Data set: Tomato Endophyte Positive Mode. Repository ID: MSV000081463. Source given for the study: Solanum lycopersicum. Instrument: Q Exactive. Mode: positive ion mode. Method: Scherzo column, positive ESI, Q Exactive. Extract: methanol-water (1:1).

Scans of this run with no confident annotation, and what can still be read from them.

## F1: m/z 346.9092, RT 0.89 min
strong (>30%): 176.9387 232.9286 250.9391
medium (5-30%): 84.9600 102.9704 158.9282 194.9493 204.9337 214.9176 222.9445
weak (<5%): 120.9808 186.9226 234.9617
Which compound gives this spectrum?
Reads as inorganic or metal-containing ion. Estimated probability 0.80.

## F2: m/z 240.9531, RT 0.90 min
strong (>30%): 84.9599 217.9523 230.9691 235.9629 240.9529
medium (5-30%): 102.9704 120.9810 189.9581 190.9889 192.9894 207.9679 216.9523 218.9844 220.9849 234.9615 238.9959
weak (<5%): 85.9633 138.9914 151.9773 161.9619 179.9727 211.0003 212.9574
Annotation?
Reads as inorganic or metal-containing ion. Estimated probability 0.80.

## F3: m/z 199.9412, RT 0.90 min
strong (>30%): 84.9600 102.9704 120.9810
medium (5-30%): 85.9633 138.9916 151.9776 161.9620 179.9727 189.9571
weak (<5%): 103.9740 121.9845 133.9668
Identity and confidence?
Reads as inorganic or metal-containing ion. Estimated probability 0.80.

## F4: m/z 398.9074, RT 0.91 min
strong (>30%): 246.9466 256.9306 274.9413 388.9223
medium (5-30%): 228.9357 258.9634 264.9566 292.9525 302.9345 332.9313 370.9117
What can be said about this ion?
Reads as inorganic or metal-containing ion. Estimated probability 0.80.

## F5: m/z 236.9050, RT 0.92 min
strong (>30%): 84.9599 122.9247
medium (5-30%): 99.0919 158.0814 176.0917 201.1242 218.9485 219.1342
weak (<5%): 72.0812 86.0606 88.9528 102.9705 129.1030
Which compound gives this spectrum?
Reads as inorganic or metal-containing ion. A better scan would help confirm this. Estimated probability 0.78.

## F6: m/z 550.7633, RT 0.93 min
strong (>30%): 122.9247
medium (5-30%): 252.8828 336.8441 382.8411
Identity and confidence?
Reads as inorganic or metal-containing ion. Estimated probability 0.80.

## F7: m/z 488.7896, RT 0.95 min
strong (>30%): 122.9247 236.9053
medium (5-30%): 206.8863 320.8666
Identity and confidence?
Reads as inorganic or metal-containing ion. Estimated probability 0.80.

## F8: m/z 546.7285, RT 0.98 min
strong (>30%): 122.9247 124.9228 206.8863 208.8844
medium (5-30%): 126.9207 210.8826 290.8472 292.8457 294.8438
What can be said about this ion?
Reads as inorganic or metal-containing ion. Estimated probability 0.80.

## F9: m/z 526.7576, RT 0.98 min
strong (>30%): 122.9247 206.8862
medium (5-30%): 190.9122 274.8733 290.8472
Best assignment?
Reads as inorganic or metal-containing ion. Estimated probability 0.80.

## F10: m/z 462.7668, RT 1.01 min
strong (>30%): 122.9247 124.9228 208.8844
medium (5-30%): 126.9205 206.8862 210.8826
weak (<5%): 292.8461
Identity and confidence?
Reads as inorganic or metal-containing ion. Estimated probability 0.80.

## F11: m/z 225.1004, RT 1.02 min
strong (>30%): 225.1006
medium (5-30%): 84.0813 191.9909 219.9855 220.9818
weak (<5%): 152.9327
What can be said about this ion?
The ion is C9H18KN2O2+. This ion alone may not settle the call.

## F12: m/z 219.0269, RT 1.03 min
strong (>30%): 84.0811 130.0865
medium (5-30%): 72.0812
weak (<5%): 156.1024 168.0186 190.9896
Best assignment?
No confident formula. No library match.

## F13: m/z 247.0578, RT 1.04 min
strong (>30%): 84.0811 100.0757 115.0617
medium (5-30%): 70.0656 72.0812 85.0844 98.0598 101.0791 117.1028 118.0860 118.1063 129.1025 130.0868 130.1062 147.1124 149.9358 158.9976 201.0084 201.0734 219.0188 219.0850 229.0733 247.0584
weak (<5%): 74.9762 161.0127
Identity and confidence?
By mass alone: 130.0868 C6H12NO2+, 118.0860 C5H12NO2+, 100.0757 C5H10NO+, 84.0811 C5H10N+, 72.0812 C4H10N+, 70.0656 C4H8N+. Possible markers: 84.0811 (lysine or pipecolate immonium), 70.0656 (proline immonium). No confident formula. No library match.

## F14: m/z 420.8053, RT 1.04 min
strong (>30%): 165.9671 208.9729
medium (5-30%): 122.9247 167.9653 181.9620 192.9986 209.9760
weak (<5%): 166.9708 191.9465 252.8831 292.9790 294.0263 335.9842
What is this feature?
Reads as inorganic or metal-containing ion. Estimated probability 0.80.

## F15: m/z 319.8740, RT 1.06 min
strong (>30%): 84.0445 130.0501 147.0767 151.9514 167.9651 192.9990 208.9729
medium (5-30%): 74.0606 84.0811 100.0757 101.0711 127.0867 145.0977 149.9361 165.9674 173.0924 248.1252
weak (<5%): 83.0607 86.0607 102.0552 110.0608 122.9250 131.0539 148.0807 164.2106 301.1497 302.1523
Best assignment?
By mass alone: 101.0711 C4H9N2O+, 100.0757 C5H10NO+, 84.0811 C5H10N+, 84.0445 C4H6NO+, 74.0606 C3H8NO+. Possible markers: 84.0811 (lysine or pipecolate immonium), 84.0445 (glutamate or glutamine fragment). No confident formula. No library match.

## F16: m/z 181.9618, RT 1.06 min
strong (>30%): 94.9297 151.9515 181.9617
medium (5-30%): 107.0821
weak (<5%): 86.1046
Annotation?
Reads as inorganic or metal-containing ion. A better scan would help confirm this. Estimated probability 0.78.
